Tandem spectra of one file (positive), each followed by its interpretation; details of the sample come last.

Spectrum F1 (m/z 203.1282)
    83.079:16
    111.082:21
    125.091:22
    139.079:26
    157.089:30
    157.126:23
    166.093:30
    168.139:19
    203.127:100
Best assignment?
The ion is C10H19O4+. A better scan would help confirm this. Retention 3.9 min.

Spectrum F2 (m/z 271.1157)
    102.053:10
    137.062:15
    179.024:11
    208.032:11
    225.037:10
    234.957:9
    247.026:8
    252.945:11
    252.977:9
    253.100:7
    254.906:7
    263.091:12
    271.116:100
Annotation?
The ion is C11H20NaO6+. This ion alone may not settle the call. Retention 2.6 min.

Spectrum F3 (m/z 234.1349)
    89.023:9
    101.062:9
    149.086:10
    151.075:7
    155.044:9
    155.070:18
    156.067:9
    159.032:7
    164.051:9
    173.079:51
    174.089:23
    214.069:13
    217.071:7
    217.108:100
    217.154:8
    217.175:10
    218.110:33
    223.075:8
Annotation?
Tentatively Lactone G (AA-DEG), O=C1CCCCC(=O)OCCOCCO1 (C10H16O5, [M+NH4]+). (p = 0.61). Retention 2.7 min.
Structure candidates for C10H16O5 [M+NH4]+, most likely first: Lactone G (AA-DEG), O=C1CCCCC(=O)OCCOCCO1 61% | 6-(2-ethenoxyethoxy)-6-oxohexanoic acid, C=COCCOC(=O)CCCCC(=O)O 3% | other 36%
Peaks: 89.023 = C3H5O3+ | 101.062 = C5H9O2+ | 151.075 = C9H11O2+ | 155.070 = C8H11O3+ | 156.067 = C7H10NO3+ | 173.079 = C8H13O4+ | 217.108 = C10H17O5+

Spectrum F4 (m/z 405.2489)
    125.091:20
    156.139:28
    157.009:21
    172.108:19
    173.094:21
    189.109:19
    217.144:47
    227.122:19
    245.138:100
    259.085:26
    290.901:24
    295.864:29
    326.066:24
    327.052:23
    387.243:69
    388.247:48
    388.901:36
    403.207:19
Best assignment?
The ion is C20H37O8+. A better scan would help confirm this. Retention 4.1 min.

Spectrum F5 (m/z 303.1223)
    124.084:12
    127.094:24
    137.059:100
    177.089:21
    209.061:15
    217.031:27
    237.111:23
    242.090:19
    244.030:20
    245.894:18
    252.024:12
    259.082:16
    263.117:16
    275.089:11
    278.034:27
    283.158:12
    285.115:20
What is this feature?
Ion formula probably C17H19O5+. A better scan would help confirm this. Retention 3.5 min.

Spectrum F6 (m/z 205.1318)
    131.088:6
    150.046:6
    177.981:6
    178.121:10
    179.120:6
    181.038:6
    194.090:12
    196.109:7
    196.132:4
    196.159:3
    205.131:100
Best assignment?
Ion formula probably C10H18N2NaO+. A better scan would help confirm this. Retention 3.3 min.

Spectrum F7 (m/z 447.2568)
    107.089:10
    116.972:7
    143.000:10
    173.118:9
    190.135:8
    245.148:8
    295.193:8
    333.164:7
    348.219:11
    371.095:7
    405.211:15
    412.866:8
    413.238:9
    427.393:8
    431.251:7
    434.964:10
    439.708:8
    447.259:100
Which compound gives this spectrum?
Mass differences fit C3H6 to 405.211. Retention 3.6 min.

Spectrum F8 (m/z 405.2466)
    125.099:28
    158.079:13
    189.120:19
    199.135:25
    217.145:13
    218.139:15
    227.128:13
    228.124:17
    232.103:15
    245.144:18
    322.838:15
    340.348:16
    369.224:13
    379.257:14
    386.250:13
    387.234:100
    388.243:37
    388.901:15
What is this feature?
The ion is C20H37O8+. A better scan would help confirm this. Much of the strong signal is not assigned to this ion. Retention 4.2 min.

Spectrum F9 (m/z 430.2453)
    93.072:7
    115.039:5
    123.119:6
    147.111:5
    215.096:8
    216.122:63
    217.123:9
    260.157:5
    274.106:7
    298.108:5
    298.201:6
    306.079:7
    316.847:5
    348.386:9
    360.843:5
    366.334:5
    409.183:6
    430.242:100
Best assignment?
Tentatively COC(=O)CCC(=O)OCCN1C(C)(C)CC(OC(=O)CCC(=O)OC)CC1(C)C (C21H35NO8, [M+H]+). A better scan would help confirm this. (p = 0.56). Retention 3.0 min.
Structure candidates for C21H35NO8 [M+H]+, most likely first: COC(=O)CCC(=O)OCCN1C(C)(C)CC(OC(=O)CCC(=O)OC)CC1(C)C 56% | other 44%
Peaks: 115.039 = C5H7O3+ | 216.122 = C10H18NO4+ | 298.201 = C16H28NO4+ | 430.242 = C21H36NO8+ (precursor)

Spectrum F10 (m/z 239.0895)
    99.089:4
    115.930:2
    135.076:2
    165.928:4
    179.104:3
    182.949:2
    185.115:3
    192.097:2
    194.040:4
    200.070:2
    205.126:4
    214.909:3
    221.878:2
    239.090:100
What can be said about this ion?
Ion formula probably C10H16NaO5+. This ion alone may not settle the call. Retention 2.9 min.

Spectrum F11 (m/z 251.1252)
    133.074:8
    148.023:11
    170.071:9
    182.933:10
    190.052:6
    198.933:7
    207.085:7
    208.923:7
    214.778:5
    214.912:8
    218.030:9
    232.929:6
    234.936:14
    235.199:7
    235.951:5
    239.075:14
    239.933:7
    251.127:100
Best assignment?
Ion formula probably C12H20NaO4+. A better scan would help confirm this. Retention 2.4 min.

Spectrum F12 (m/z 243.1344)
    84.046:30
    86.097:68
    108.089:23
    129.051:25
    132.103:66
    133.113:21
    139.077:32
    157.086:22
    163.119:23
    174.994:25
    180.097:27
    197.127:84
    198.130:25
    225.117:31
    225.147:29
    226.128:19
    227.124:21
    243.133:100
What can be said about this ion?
Ion formula probably C11H19N2O4+. Likely class: Carboxylic acids and derivatives. (p = 0.60). Retention 2.4 min.
Structure candidates for C11H18N2O4 [M+H]+, most likely first: Pyroglutamylleucine, CC(C)CC(NC(=O)C1CCC(=O)N1)C(=O)O 38% | PyroglutamylIsoleucine, CCC(C)C(NC(=O)C1CCC(=O)N1)C(=O)O 3% | other 59%
Peaks: 84.046 = C4H6NO+ | 86.097 = C5H12N+ | 132.103 = C6H14NO2+ | 139.077 = C8H11O2+ | 157.086 = C8H13O3+ | 197.127 = C10H17N2O2+ | 243.133 = C11H19N2O4+ (precursor)

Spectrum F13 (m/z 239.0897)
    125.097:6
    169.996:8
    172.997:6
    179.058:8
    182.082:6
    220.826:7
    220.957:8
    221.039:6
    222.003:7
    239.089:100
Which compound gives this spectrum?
Ion formula probably C10H16NaO5+. This ion alone may not settle the call. Retention 3.3 min.

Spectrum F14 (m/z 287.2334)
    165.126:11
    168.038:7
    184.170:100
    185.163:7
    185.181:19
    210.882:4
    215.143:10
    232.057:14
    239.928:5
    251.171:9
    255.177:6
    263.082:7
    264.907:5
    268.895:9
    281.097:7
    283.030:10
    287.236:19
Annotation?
[M+H]+ of C15H30N2O3, probably carboxymethyl-dimethyl-[3-(octanoylamino)propyl]azanium, CCCCCCCC(=O)NCCC[N+](C)(C)CC(=O)[O-]. A better scan would help confirm this. (p = 0.77). Retention 3.3 min.
Structure candidates for C15H30N2O3 [M+H]+, most likely first: carboxymethyl-dimethyl-[3-(octanoylamino)propyl]azanium, CCCCCCCC(=O)NCCC[N+](C)(C)CC(=O)[O-] 77% | other 23%
Peaks: 184.170 = C11H22NO+ from *CCCNC(=O)CCCCCCC | 185.163 = C10H21N2O+ | 287.236 = C15H31N2O3+ (precursor)

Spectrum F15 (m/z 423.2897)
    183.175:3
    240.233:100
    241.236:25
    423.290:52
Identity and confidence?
Likely CCCCCCCCCCCC(=O)NCCC[N+](C)(C)CC(O)CS(=O)(=O)[O-] or a close isomer (C20H42N2O5S, [M+H]+). Likely class: Fatty Acyls. (p = 0.77). Retention 4.6 min.
Structure candidates for C20H42N2O5S [M+H]+, most likely first: CCCCCCCCCCCC(=O)NCCC[N+](C)(C)CC(O)CS(=O)(=O)[O-] 77% | other 23%
Peaks: 240.233 = C15H30NO+ | 423.290 = C20H43N2O5S+ (precursor)

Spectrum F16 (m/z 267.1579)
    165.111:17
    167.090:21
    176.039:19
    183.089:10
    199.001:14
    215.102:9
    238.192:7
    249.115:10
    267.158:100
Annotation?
Ion formula probably C15H23O4+. A better scan would help confirm this. Retention 2.8 min.

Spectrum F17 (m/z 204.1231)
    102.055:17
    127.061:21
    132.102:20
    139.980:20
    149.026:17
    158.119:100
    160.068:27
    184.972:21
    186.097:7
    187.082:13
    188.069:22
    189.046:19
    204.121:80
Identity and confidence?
Ion formula probably C9H18NO4+. Retention 2.6 min.

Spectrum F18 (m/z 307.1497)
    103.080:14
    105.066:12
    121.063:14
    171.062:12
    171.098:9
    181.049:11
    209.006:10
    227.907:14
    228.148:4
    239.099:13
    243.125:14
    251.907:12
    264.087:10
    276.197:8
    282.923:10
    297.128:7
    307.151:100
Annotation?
Ion formula probably C17H23O5+. A better scan would help confirm this. Retention 3.1 min.

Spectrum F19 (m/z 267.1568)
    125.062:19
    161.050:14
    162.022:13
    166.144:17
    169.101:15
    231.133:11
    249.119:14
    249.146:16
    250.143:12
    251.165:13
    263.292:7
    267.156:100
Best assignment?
The ion is C15H23O4+. A better scan would help confirm this. Retention 2.7 min.

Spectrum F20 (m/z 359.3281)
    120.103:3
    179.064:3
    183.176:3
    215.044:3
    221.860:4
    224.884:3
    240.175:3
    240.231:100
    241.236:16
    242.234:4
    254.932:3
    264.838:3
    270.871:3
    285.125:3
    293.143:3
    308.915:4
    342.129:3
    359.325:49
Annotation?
Candidate ion formulas, none certain: C20H43N2O3+, score 0.12. Retention 4.5 min.

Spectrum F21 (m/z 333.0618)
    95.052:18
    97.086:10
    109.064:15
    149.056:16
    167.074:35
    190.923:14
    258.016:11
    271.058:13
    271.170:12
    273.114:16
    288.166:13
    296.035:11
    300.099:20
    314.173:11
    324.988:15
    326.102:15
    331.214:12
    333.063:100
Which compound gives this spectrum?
The ion is C12H14N4NaO4S+. This ion alone may not settle the call. Retention 3.4 min.

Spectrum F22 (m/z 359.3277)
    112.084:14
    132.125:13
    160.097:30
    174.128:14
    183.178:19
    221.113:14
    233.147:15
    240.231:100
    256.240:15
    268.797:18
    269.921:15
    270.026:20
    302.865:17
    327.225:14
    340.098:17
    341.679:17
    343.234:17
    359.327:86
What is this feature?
The ion is C20H43N2O3+. A better scan would help confirm this. Retention 4.5 min.

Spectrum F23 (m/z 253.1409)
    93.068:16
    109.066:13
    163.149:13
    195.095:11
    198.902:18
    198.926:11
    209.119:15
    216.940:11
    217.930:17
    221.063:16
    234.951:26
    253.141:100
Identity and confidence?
Ion formula probably C12H22NaO4+. A better scan would help confirm this. Retention 3.0 min.

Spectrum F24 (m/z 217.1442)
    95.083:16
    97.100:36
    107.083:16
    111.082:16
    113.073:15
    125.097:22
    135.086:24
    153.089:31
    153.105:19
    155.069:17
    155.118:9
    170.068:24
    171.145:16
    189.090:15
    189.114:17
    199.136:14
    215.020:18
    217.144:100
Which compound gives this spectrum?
Ion formula probably C11H21O4+. Retention 4.3 min.

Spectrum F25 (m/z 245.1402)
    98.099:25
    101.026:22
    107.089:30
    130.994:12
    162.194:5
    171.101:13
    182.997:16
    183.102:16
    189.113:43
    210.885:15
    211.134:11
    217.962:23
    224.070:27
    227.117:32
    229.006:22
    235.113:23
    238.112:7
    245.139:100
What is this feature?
Ion formula probably C12H21O5+. A better scan would help confirm this. Much of the strong signal is not assigned to this ion. Retention 2.9 min.

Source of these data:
Species: Homo sapiens
Mass spectrometer: maXis
Clinical group: healthy
Material: skin swab, armpit
Method: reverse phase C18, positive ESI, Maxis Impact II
Time: Week 7
Project: Lululemon clothes study
